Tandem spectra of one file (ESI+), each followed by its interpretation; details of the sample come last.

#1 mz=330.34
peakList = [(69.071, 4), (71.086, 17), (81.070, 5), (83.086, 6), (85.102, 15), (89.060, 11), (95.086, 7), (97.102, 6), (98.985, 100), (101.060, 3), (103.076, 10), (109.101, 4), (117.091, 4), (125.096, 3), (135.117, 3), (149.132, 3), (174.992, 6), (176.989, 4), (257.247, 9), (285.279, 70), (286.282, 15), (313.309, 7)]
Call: Low-mass fragments fit 103.076 C5H11O2+, 97.102 C7H13+, 95.086 C7H11+, 89.060 C4H9O2+, 85.102 C6H13+, 83.086 C6H11+, 71.086 C5H11+. No confident formula. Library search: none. It comes off at 3204 s.

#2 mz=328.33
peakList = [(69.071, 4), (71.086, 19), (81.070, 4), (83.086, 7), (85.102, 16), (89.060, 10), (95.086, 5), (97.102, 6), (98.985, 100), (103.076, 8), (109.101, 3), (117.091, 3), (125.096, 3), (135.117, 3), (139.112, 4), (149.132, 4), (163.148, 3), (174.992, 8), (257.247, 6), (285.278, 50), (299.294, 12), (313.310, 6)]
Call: Low-mass fragments fit 103.076 C5H11O2+, 97.102 C7H13+, 95.086 C7H11+, 89.060 C4H9O2+, 85.102 C6H13+, 83.086 C6H11+, 71.086 C5H11+. No confident formula. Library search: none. It comes off at 3204 s.

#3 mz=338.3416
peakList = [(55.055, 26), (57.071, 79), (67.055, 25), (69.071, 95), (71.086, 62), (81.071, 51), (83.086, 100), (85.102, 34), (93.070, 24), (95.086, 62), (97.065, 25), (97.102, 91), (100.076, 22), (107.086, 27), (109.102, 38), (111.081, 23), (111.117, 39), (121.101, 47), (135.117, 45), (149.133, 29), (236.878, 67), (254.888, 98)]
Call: Low-mass fragments fit 121.101 C9H13+, 111.117 C8H15+, 111.081 C7H11O+, 109.102 C8H13+, 107.086 C8H11+, 100.076 C5H10NO+, 97.102 C7H13+, 97.065 C6H9O+, 95.086 C7H11+, 93.070 C7H9+, 85.102 C6H13+, 83.086 C6H11+, 81.071 C6H9+, 71.086 C5H11+, 69.071 C5H9+, 67.055 C5H7+. No confident formula. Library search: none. It comes off at 3206 s.

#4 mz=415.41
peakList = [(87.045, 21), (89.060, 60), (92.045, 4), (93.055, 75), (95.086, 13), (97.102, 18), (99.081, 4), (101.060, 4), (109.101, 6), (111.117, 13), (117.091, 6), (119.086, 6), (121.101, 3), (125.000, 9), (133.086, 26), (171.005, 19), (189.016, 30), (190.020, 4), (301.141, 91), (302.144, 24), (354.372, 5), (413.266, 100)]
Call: Low-mass fragments fit 119.086 C9H11+, 111.117 C8H15+, 109.101 C8H13+, 97.102 C7H13+, 95.086 C7H11+, 93.055 C3H9O3+, 89.060 C4H9O2+, 87.045 C4H7O2+. Often a marker: 89.060 (polyethylene glycol unit); isomers are possible. No confident formula. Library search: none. It comes off at 3206 s.

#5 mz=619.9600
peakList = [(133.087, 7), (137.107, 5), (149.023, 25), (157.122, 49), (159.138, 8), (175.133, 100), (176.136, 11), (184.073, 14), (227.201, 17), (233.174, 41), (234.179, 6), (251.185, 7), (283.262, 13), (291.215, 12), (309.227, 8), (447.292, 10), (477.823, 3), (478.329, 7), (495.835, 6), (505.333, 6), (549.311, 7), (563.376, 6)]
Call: Low-mass fragments fit 159.138 C9H19O2+. No confident formula. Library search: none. It comes off at 3207 s.

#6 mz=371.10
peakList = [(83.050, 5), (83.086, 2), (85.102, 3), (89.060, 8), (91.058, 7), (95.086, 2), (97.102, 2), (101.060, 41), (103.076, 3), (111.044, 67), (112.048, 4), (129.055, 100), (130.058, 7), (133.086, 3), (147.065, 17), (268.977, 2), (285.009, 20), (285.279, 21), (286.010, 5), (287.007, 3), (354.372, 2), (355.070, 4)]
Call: Low-mass fragments fit 111.044 C6H7O2+, 101.060 C5H9O2+, 89.060 C4H9O2+. No confident formula. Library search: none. It comes off at 3208 s.

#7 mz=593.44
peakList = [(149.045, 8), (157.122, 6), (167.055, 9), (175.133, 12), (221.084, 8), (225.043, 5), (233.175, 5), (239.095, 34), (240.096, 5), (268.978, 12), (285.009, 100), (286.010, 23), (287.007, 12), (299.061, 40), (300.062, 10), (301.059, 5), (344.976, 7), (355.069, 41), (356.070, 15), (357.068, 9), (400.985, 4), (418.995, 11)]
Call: Reads as siloxane background ion. Estimated probability 0.95. It comes off at 3209 s.

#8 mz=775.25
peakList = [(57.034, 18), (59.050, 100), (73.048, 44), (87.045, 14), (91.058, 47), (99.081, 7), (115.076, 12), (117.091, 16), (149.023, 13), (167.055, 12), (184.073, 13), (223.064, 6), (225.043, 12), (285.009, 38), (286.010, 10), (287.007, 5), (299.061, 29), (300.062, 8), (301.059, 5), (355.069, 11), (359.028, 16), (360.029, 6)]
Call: Low-mass fragments fit 117.091 C6H13O2+, 115.076 C6H11O2+, 99.081 C6H11O+, 87.045 C4H7O2+, 59.050 C3H7O+. No confident formula. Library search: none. It comes off at 3211 s.

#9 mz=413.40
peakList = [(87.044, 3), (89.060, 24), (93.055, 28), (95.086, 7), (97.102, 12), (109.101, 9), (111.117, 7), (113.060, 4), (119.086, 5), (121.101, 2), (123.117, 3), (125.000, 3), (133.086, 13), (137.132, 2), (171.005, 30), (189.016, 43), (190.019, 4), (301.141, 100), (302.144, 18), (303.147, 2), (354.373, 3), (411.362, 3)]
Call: Low-mass fragments fit 111.117 C8H15+, 109.101 C8H13+, 97.102 C7H13+, 95.086 C7H11+, 93.055 C3H9O3+, 89.060 C4H9O2+. Often a marker: 89.060 (polyethylene glycol unit); isomers are possible. No confident formula. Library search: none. It comes off at 3212 s.

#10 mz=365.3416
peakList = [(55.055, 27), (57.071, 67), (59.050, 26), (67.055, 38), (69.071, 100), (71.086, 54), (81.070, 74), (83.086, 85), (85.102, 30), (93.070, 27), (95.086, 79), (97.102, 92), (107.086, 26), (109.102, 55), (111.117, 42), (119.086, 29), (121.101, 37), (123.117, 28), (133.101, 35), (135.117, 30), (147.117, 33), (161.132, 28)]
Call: Low-mass fragments fit 123.117 C9H15+, 121.101 C9H13+, 119.086 C9H11+, 111.117 C8H15+, 109.102 C8H13+, 107.086 C8H11+, 97.102 C7H13+, 95.086 C7H11+, 93.070 C7H9+, 85.102 C6H13+, 83.086 C6H11+, 81.070 C6H9+, 71.086 C5H11+, 69.071 C5H9+, 67.055 C5H7+, 59.050 C3H7O+. No confident formula. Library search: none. It comes off at 3213 s.

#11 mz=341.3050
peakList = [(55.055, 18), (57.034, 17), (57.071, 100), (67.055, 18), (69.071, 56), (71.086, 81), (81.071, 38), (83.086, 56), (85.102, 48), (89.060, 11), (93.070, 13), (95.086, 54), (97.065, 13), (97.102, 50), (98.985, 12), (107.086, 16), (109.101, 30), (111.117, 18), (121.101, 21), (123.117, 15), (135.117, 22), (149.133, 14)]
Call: Low-mass fragments fit 135.117 C10H15+, 123.117 C9H15+, 121.101 C9H13+, 111.117 C8H15+, 109.101 C8H13+, 107.086 C8H11+, 97.102 C7H13+, 97.065 C6H9O+, 95.086 C7H11+, 93.070 C7H9+, 89.060 C4H9O2+, 85.102 C6H13+, 83.086 C6H11+, 81.071 C6H9+, 71.086 C5H11+, 69.071 C5H9+, 67.055 C5H7+. No confident formula. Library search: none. It comes off at 3213 s.

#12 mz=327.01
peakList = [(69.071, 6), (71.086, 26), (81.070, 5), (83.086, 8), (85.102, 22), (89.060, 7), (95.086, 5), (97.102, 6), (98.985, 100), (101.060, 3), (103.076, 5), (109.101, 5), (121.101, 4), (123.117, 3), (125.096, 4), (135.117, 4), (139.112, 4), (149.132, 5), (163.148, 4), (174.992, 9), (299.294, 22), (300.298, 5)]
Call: Low-mass fragments fit 97.102 C7H13+, 95.086 C7H11+, 89.060 C4H9O2+, 85.102 C6H13+, 83.086 C6H11+, 71.086 C5H11+, 69.071 C5H9+. No confident formula. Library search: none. It comes off at 3214 s.

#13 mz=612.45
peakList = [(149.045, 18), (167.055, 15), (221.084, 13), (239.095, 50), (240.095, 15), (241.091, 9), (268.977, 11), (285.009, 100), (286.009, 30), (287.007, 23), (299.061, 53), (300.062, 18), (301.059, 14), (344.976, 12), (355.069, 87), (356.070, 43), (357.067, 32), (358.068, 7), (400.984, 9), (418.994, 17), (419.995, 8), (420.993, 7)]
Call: Reads as siloxane background ion. Estimated probability 0.95. It comes off at 3214 s.

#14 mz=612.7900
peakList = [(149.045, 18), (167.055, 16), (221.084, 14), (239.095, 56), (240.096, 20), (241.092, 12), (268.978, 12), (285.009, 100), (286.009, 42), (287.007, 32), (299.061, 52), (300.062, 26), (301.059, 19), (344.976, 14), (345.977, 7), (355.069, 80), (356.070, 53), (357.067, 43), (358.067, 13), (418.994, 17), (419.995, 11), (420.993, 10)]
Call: Probably not a sample metabolite as such: salt cluster ion, C5H8O18S2Na5K2+. Estimated probability 0.85. It comes off at 3214 s.

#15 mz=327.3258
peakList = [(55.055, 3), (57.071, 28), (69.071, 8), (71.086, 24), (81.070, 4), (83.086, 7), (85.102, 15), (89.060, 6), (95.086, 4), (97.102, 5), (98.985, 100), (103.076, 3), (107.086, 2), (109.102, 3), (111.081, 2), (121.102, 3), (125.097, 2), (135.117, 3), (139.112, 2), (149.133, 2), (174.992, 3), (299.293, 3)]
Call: Low-mass fragments fit 97.102 C7H13+, 89.060 C4H9O2+, 85.102 C6H13+, 83.086 C6H11+, 71.086 C5H11+, 69.071 C5H9+. No confident formula. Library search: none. It comes off at 3215 s.

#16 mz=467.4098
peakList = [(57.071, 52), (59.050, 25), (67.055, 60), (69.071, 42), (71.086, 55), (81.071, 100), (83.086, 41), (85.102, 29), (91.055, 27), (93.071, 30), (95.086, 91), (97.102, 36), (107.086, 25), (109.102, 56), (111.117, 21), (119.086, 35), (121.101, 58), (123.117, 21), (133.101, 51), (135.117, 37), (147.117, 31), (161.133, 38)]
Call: Low-mass fragments fit 123.117 C9H15+, 121.101 C9H13+, 119.086 C9H11+, 111.117 C8H15+, 109.102 C8H13+, 107.086 C8H11+, 97.102 C7H13+, 95.086 C7H11+, 93.071 C7H9+, 91.055 C7H7+, 85.102 C6H13+, 83.086 C6H11+, 81.071 C6H9+, 71.086 C5H11+, 69.071 C5H9+, 67.055 C5H7+, 59.050 C3H7O+, 57.071 C4H9+. Often a marker: 91.055 (benzyl or tropylium); isomers are possible. No confident formula. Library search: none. It comes off at 3216 s.

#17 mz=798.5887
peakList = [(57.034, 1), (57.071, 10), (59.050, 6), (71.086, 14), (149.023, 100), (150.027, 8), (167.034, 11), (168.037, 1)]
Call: Low-mass fragments fit 71.086 C5H11+, 59.050 C3H7O+, 57.071 C4H9+. No confident formula. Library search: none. It comes off at 3217 s.

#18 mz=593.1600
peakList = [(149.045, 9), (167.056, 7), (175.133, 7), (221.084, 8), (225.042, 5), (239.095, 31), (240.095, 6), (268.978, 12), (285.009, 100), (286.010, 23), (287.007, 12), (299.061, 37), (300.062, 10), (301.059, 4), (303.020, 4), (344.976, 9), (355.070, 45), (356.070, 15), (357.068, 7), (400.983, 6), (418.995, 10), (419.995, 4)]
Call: Reads as siloxane background ion. Estimated probability 0.95. It comes off at 3217 s.

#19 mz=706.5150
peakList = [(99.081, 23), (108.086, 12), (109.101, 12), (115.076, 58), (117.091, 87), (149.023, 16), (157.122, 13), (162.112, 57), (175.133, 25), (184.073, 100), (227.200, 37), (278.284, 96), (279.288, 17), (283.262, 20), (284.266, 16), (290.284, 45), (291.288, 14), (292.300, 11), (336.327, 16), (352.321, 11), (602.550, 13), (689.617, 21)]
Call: Low-mass fragments fit 117.091 C6H13O2+, 115.076 C6H11O2+, 109.101 C8H13+, 99.081 C6H11O+. No confident formula. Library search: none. It comes off at 3217 s.

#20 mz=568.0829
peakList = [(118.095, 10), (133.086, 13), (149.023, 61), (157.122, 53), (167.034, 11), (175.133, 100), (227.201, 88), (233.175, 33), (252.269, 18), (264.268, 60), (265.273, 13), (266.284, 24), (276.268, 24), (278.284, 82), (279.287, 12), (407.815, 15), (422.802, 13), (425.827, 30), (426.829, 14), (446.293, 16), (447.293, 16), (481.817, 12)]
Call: No confident formula. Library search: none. It comes off at 3218 s.

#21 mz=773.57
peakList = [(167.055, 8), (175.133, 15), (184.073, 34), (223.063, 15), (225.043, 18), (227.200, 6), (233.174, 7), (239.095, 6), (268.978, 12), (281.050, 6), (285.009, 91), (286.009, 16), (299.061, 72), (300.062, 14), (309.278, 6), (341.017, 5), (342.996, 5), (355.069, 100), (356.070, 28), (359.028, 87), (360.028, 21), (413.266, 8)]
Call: Reads as siloxane background ion. Estimated probability 0.95. It comes off at 3219 s.

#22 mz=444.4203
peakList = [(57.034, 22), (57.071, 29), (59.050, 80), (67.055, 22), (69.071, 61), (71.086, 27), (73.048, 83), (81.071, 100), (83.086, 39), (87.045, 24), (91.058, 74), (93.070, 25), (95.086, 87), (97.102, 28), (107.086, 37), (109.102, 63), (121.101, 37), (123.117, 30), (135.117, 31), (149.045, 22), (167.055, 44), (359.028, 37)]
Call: Low-mass fragments fit 123.117 C9H15+, 121.101 C9H13+, 109.102 C8H13+, 107.086 C8H11+, 97.102 C7H13+, 95.086 C7H11+, 93.070 C7H9+, 87.045 C4H7O2+, 83.086 C6H11+, 81.071 C6H9+, 71.086 C5H11+, 69.071 C5H9+, 67.055 C5H7+, 59.050 C3H7O+. No confident formula. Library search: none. It comes off at 3219 s.

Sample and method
Organism: Theonella swinhoei
Acquired on: Q Exactive
Study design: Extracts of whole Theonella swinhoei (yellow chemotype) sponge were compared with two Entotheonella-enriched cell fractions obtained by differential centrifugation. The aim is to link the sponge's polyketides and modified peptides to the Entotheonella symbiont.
Strain: yellow chemotype
Material: whole sponge
Data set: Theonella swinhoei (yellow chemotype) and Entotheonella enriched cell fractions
